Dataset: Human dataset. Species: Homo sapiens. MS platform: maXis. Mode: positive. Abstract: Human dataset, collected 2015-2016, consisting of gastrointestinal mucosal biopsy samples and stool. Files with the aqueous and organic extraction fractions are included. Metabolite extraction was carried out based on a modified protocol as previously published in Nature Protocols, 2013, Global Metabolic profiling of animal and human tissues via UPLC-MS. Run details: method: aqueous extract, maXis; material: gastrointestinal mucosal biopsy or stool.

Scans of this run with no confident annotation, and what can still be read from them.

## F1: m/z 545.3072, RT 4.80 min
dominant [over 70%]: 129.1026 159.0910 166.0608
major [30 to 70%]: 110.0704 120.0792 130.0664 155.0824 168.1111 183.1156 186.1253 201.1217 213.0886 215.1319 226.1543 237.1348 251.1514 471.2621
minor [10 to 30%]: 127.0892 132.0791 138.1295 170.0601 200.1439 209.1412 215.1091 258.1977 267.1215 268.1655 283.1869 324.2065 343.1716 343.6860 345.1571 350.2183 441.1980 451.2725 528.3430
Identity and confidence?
By mass alone: 159.0910 C10H11N2+. Often a marker: 159.0910 (tryptophan immonium); isomers are possible. Formula: undetermined. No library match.

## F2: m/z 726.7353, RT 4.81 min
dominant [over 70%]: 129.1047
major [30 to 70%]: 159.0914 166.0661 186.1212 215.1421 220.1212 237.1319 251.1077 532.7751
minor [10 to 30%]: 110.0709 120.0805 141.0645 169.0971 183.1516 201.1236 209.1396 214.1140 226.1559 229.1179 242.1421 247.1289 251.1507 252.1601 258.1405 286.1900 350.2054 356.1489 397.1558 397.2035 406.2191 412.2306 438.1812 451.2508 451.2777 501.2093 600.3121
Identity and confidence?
By mass alone: 166.0661 C12H8N+, 159.0914 C10H11N2+, 110.0709 C5H8N3+. Often a marker: 159.0914 (tryptophan immonium), 110.0709 (histidine immonium); isomers are possible. Formula: undetermined. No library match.

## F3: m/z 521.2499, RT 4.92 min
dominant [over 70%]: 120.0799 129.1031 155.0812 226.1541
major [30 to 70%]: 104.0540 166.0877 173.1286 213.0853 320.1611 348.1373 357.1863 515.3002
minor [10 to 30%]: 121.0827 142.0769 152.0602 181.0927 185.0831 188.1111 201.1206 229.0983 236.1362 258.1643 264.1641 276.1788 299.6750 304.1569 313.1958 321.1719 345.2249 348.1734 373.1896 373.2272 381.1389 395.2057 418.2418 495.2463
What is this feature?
Formula: undetermined. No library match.

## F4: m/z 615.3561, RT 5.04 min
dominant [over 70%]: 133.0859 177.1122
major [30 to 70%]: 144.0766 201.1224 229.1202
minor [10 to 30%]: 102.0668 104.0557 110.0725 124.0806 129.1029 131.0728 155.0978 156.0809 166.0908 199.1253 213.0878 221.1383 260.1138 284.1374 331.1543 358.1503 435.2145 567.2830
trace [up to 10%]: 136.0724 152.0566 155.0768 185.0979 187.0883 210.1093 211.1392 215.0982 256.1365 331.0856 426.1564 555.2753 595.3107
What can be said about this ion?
By mass alone: 156.0809 C11H10N+, 144.0766 C5H10N3O2+. Formula: undetermined. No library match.

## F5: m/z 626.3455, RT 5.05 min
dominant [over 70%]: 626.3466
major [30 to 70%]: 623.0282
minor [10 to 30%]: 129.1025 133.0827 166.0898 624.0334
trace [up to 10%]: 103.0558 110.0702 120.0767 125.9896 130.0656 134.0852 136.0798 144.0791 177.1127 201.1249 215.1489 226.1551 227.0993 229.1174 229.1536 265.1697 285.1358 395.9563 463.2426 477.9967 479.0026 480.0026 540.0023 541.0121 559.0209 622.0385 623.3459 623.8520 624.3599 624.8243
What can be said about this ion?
By mass alone: 130.0656 C9H8N+. Formula: undetermined. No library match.

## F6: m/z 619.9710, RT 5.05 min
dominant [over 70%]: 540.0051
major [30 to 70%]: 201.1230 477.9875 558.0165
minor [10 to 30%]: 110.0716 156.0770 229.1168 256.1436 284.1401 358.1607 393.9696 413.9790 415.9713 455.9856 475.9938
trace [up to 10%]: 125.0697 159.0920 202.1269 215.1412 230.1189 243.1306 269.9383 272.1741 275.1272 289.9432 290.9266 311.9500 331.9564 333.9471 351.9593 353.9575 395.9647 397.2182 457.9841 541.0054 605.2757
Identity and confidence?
Mass differences fit HPO3 to 540.0051. By mass alone: 159.0920 C10H11N2+. Formula: undetermined. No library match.

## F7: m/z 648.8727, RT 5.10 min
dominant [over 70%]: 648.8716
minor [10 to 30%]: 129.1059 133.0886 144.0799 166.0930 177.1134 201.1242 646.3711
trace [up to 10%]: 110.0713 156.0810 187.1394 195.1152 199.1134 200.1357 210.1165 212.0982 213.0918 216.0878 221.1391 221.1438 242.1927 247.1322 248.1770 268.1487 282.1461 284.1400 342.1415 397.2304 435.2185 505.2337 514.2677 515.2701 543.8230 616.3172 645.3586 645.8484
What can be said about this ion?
By mass alone: 156.0810 C11H10N+, 110.0713 C5H8N3+. Often a marker: 110.0713 (histidine immonium); isomers are possible. Formula: undetermined. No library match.

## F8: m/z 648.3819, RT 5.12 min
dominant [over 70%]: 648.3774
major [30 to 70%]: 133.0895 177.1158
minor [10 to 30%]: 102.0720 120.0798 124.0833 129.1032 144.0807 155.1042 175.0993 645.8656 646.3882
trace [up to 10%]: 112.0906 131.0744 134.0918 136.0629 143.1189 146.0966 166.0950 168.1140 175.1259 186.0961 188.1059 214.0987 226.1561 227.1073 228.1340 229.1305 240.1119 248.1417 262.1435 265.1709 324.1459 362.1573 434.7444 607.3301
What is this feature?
By mass alone: 146.0966 C10H12N+, 144.0807 C10H10N+, 143.1189 C7H15N2O+. Formula: undetermined. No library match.

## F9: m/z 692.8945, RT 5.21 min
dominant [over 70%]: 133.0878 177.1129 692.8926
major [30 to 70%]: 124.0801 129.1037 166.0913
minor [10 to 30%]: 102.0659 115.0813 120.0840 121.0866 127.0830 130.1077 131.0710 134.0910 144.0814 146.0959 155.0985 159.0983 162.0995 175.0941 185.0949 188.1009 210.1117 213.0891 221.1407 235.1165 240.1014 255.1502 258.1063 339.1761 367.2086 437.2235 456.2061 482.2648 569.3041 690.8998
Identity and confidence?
By mass alone: 146.0959 C10H12N+, 144.0814 C10H10N+, 131.0710 C6H11O3+, 121.0866 C5H13O3+, 102.0659 C3H8N3O+. Formula: undetermined. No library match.

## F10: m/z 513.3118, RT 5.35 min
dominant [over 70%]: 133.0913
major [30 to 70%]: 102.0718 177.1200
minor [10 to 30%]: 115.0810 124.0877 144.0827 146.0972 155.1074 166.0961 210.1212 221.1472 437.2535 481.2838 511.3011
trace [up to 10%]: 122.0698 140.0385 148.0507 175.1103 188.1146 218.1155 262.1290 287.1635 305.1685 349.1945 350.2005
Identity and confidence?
By mass alone: 155.1074 C9H15O2+, 146.0972 C10H12N+. Formula: undetermined. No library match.

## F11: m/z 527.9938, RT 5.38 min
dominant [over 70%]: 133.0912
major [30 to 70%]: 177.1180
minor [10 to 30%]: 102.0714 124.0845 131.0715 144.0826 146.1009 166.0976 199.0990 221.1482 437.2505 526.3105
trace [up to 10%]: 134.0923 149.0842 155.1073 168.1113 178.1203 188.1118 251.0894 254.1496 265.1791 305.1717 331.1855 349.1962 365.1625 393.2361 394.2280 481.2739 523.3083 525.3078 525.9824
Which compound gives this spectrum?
By mass alone: 166.0976 C8H12N3O+, 155.1073 C9H15O2+. Formula: undetermined. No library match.

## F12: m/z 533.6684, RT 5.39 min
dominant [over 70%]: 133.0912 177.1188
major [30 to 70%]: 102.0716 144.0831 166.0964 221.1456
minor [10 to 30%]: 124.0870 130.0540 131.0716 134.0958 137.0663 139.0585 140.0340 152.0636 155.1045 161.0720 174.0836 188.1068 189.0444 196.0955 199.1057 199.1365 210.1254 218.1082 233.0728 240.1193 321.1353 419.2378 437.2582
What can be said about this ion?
By mass alone: 140.0340 C6H6NO3+, 124.0870 C6H10N3+. Formula: undetermined. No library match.

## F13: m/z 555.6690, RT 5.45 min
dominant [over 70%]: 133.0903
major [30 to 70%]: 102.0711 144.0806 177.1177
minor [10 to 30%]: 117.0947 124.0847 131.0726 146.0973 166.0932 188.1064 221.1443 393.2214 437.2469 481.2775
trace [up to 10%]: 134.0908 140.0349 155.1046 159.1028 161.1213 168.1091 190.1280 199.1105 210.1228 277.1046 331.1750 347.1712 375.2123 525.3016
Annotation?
By mass alone: 146.0973 C10H12N+, 144.0806 C10H10N+, 140.0349 C6H6NO3+. Formula: undetermined. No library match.

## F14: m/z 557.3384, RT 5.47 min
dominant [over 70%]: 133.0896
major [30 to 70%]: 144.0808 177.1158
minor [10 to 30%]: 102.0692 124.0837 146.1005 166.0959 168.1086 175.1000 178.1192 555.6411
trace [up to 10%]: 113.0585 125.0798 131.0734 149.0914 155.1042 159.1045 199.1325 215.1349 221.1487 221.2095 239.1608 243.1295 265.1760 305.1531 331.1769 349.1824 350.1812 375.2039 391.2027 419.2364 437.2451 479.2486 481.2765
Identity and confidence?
By mass alone: 149.0914 C5H13N2O3+, 144.0808 C10H10N+. Formula: undetermined. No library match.

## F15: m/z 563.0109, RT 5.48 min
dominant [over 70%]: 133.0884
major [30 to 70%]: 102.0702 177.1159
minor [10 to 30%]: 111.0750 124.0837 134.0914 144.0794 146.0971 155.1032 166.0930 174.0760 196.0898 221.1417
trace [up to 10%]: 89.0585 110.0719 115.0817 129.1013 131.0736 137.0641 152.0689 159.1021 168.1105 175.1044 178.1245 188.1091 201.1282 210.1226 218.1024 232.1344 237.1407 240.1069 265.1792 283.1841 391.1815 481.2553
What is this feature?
By mass alone: 159.1021 C8H15O3+, 146.0971 C10H12N+. Formula: undetermined. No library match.

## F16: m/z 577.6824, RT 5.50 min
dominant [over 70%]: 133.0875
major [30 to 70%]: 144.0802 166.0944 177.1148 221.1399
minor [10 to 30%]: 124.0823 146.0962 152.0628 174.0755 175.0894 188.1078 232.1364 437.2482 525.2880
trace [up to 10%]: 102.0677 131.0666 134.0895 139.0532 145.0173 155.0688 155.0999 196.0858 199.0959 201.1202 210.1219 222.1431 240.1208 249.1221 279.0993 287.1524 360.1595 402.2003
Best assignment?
By mass alone: 146.0962 C10H12N+, 144.0802 C10H10N+. Formula: undetermined. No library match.
